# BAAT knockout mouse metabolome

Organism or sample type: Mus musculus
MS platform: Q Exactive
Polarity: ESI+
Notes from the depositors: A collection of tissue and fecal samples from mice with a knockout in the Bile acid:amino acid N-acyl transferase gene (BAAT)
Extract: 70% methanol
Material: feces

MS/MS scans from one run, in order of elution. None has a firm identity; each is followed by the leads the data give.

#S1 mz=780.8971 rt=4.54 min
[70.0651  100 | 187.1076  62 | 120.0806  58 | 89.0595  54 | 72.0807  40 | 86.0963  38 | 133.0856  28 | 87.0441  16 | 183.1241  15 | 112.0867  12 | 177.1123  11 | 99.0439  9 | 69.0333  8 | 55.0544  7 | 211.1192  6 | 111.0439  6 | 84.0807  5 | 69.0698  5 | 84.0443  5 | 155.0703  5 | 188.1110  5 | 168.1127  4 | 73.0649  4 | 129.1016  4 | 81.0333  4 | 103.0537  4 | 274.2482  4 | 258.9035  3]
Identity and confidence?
Fragments with one fitting formula: 120.0806 C8H10N+, 89.0595 C4H9O2+, 86.0963 C5H12N+, 72.0807 C4H10N+, 70.0651 C4H8N+. Formula: undetermined. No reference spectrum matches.

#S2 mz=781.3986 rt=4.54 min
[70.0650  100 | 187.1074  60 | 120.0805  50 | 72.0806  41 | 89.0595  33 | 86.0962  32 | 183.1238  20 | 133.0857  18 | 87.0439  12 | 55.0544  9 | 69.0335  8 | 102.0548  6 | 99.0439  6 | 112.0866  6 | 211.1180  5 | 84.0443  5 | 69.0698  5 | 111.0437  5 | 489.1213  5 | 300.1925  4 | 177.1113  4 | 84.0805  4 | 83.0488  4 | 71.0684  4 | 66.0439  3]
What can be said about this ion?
Fragments with one fitting formula: 120.0805 C8H10N+, 89.0595 C4H9O2+, 86.0962 C5H12N+, 72.0806 C4H10N+, 70.0650 C4H8N+. Formula: undetermined. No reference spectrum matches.

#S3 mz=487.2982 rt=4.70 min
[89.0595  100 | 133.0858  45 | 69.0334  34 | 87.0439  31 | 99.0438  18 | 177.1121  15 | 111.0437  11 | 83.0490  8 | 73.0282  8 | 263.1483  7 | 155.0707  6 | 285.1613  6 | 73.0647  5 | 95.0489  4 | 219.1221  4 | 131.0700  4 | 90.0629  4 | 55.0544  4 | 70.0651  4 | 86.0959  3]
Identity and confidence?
Fragments with one fitting formula: 133.0858 C6H13O3+, 99.0438 C5H7O2+, 89.0595 C4H9O2+, 87.0439 C4H7O2+, 69.0334 C4H5O+. Formula: undetermined. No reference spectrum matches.

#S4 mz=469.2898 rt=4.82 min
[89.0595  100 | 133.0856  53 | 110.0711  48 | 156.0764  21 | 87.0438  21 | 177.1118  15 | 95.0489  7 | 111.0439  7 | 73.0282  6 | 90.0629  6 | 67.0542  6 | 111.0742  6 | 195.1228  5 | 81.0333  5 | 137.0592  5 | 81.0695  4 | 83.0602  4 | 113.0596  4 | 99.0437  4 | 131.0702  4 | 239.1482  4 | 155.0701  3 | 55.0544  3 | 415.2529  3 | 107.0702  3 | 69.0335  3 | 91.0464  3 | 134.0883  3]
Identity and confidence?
Fragments with one fitting formula: 156.0764 C6H10N3O2+, 133.0856 C6H13O3+, 110.0711 C5H8N3+, 89.0595 C4H9O2+, 87.0438 C4H7O2+. Formula: undetermined. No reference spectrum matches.
